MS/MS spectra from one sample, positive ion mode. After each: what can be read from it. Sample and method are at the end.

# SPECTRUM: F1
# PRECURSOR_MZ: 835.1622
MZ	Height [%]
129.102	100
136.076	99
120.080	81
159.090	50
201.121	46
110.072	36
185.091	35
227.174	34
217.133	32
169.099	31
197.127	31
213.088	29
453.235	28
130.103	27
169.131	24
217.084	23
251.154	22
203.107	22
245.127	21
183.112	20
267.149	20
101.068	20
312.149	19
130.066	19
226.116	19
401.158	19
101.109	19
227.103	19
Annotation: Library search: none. Formula: undetermined. Fragments with one fitting formula: 136.076 C8H10NO+. Often a marker: 136.076 (tyrosine immonium); isomers are possible. RT = 6.3 min

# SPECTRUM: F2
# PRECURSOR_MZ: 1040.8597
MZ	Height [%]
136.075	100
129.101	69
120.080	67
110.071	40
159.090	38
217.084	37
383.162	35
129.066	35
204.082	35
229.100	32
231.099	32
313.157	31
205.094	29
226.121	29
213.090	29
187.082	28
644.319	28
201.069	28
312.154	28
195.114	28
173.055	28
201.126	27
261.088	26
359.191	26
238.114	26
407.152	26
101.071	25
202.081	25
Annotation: Tentative composition C68H114NO6+. RT = 6.3 min

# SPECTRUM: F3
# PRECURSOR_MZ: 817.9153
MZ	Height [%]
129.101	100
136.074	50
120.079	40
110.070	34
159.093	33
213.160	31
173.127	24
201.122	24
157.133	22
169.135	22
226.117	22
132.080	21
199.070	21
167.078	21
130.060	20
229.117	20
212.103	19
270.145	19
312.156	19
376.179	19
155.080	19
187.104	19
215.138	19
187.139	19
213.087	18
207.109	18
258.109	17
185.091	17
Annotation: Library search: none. Formula: undetermined. Fragments with one fitting formula: 132.080 C9H10N+, 110.070 C5H8N3+. Often a marker: 110.070 (histidine immonium); isomers are possible. RT = 6.3 min

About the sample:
Species: Homo sapiens
MS platform: maXis
Study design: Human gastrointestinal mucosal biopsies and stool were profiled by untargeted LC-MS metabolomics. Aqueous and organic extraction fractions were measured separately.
Sample metadata: material: gastrointestinal mucosal biopsy or stool; method: aqueous extract, maXis
Project: Human dataset
Tags: Human, Gastrointestinal tract
